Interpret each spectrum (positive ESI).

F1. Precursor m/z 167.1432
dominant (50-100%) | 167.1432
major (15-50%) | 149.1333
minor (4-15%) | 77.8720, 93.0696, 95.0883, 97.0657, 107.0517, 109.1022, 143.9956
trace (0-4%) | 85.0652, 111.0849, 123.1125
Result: Ion C11H19O+, likely [M+H]+ of C11H18O; structure open. Retention 4.4 min.
Peak formulas, by exact mass: 85.0652 C5H9O+ loss of C6H10; 93.0696 C7H9+ loss of C4H10O; 97.0657 C6H9O+ loss of C5H10; 109.1022 C8H13+ loss of C3H6O; 149.1333 C11H17+ loss of H2O; 167.1432 C11H19O+ (precursor)
Possible structures (probability): 2-ethyl-4,6,6-trimethylcyclohex-2-en-1-one, CCC1=CC(C)CC(C)(C)C1=O as [M+H]+, p=12%; 1-(3,5,5-trimethylcyclohex-2-en-1-yl)ethanone, CC(=O)C1C=C(C)CC(C)(C)C1 as [M+H]+, p=6%; C=C1OC2CC(C)CCC2C1C as [M+H]+, p=6%; gamma-Undecalactone, CCCCCCCC1CCC(=O)O1 as [M+H-H2O]+, p=5%; not listed, p=71%

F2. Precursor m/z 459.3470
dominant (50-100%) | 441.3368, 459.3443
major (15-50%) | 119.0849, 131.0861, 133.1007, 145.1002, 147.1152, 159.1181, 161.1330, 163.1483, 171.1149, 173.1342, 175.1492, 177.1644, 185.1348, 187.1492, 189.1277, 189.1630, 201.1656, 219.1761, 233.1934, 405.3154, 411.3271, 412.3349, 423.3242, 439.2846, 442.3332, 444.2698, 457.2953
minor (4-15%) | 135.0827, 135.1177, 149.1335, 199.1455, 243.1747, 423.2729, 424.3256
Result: Losses from the precursor: H2O to 441.3368, 3 H2O to 405.3154. Fragments with one fitting formula: 163.1483 C12H19+, 161.1330 C12H17+, 133.1007 C10H13+, 131.0861 C10H11+. Retention 4.5 min.

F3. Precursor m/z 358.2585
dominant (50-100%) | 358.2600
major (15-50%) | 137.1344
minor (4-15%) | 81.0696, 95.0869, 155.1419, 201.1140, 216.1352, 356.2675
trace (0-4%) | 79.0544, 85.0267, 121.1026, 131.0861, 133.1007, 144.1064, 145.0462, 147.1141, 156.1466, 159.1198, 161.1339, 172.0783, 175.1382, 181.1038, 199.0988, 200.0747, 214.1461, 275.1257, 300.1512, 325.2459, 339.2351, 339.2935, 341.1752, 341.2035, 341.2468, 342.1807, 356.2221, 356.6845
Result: Fragments with one fitting formula: 133.1007 C10H13+, 131.0861 C10H11+, 81.0696 C6H9+, 79.0544 C6H7+. Retention 4.5 min.

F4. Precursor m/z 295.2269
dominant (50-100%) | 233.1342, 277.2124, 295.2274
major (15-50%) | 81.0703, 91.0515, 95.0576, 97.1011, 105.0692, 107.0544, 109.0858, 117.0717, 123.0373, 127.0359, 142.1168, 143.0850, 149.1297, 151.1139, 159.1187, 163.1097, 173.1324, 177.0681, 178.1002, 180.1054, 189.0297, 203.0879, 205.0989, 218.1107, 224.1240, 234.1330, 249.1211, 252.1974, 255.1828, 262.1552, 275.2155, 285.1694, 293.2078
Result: Best ion formula, uncertain: C18H31O3+. Much of the strong signal is not assigned to this ion. Retention 4.5 min.

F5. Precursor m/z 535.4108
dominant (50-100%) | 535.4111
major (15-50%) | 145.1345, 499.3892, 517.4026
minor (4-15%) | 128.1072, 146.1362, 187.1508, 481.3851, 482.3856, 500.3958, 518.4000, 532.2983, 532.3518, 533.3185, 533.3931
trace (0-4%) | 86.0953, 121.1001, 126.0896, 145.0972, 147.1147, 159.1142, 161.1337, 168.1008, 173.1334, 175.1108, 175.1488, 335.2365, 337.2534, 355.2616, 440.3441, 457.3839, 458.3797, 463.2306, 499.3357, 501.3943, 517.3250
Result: Ion C31H55N2O5+, likely [M+H]+ of C31H54N2O5; structure open. A better scan would help confirm this. Retention 4.5 min.
Peak formulas, by exact mass: 128.1072 C7H14NO+; 145.0972 C6H13N2O2+; 145.1345 C7H17N2O+; 173.1334 C13H17+; 175.1488 C13H19+; 482.3856 C28H52NO5+ loss of C3H3N; 499.3892 C31H51N2O3+ loss of 2 H2O; 500.3958 C31H52N2O3+•; 535.4111 C31H55N2O5+ (precursor)
Possible structures for C31H54N2O5 [M+H]+ (probability): CC(=O)NCCCCCNC(=O)CCC(C)C1CCC2C3C(O)C(O)C4CC(O)CCC4(C)C3CCC12C (in silico), p=9%; CC(CCC(=O)NCCCN1CCOCC1)C1CCC2C3C(O)CC4CC(O)CCC4(C)C3CC(O)C12C, p=9%; not listed, p=82%

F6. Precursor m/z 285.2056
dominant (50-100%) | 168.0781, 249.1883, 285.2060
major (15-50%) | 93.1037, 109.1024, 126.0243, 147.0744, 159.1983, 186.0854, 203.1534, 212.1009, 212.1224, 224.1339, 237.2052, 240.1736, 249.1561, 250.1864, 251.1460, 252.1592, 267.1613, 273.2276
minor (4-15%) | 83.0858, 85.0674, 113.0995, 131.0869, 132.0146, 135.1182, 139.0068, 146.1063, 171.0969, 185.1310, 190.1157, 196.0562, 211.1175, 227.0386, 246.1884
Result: Ion formula C16H29O4+; adduct and structure open. Another ion of the same compound would help confirm this. Retention 4.6 min.

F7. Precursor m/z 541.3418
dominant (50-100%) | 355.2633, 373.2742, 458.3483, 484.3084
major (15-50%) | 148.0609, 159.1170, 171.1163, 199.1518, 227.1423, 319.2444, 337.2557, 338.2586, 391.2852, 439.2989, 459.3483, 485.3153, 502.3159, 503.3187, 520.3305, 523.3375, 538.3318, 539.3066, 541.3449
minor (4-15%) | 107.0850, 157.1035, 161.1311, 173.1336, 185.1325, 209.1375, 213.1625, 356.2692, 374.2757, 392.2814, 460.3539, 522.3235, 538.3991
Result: Fragments with one fitting formula: 171.1163 C13H15+, 159.1170 C12H15+, 107.0850 C8H11+. Retention 4.6 min.

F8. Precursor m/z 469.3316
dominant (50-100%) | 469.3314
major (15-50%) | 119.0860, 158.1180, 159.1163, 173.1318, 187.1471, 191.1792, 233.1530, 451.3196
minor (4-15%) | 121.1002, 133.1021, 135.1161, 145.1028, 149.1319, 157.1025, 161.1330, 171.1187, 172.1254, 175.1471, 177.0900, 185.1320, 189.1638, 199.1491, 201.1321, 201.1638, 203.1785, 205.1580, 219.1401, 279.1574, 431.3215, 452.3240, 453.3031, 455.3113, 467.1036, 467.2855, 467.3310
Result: Ion formula C30H45O4+; adduct and structure open. Retention 4.6 min.

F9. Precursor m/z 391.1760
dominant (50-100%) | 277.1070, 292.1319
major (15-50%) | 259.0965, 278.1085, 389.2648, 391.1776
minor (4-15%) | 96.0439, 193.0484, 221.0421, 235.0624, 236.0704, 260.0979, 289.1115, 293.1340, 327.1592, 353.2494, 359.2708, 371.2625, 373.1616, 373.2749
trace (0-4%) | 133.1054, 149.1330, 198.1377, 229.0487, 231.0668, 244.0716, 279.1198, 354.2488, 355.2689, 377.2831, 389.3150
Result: Best ion formula, uncertain: C21H27O7+. Retention 4.6 min.

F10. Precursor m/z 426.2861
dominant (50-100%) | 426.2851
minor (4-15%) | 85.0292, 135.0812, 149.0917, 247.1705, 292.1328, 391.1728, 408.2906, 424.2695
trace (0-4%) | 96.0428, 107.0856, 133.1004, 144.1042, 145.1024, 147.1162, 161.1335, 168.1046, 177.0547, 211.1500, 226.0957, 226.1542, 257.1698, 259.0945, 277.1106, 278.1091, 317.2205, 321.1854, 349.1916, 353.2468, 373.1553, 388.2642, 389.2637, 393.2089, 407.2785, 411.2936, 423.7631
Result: Fragments with one fitting formula: 149.0917 C5H13N2O3+, 107.0856 C8H11+. Retention 4.6 min.

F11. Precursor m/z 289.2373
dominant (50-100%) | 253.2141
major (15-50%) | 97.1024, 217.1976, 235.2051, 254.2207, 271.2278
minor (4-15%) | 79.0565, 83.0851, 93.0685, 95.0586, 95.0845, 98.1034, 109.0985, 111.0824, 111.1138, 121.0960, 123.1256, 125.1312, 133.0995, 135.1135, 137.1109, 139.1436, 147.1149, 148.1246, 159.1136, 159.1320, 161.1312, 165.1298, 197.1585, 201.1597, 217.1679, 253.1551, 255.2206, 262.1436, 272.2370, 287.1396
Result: Best ion formula, uncertain: C16H33O4+. Retention 4.7 min.

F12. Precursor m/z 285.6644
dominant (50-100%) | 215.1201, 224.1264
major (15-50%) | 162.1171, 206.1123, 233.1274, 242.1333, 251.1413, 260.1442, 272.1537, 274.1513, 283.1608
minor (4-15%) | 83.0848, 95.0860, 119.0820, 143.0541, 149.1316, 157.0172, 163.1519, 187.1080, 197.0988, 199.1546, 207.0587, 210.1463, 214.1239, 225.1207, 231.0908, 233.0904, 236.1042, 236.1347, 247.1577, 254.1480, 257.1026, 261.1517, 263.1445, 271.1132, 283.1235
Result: No confident match or formula. Retention 4.7 min.

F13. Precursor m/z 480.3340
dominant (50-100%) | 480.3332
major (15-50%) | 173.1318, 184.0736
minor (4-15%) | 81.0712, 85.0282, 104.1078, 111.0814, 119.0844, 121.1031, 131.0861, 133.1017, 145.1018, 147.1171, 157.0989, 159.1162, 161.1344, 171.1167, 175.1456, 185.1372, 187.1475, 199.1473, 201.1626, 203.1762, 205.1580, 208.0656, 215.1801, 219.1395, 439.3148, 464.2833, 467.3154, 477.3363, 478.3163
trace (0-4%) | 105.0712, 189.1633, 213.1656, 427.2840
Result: Fragments with one fitting formula: 171.1167 C13H15+, 147.1171 C11H15+, 145.1018 C11H13+, 133.1017 C10H13+, 131.0861 C10H11+, 85.0282 C4H5O2+. Retention 4.7 min.

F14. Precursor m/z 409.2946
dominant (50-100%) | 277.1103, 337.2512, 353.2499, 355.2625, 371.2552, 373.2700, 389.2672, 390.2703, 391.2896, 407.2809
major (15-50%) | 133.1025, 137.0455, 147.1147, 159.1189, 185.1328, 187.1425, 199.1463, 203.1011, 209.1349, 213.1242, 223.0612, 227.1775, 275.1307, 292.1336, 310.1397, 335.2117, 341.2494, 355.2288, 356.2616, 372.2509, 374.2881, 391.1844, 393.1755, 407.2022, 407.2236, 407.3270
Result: Losses from the precursor: 3 H2O to 355.2625. Fragments with one fitting formula: 137.0455 C5H5N4O+. Retention 4.7 min.

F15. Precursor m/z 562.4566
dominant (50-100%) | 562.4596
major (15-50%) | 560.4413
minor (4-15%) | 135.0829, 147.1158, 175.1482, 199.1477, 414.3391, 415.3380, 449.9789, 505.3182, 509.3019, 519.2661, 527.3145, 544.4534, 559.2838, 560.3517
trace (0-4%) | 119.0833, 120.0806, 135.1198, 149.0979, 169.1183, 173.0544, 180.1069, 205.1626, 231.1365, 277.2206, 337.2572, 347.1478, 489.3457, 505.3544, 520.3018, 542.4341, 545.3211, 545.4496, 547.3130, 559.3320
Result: Fragments with one fitting formula: 120.0806 C8H10N+. Retention 4.8 min.

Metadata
Organism or sample type: Mus musculus
MS platform: Bruker impact HD (Q-TOF)
Material: cecum
Time: embryonic day 17.5
Data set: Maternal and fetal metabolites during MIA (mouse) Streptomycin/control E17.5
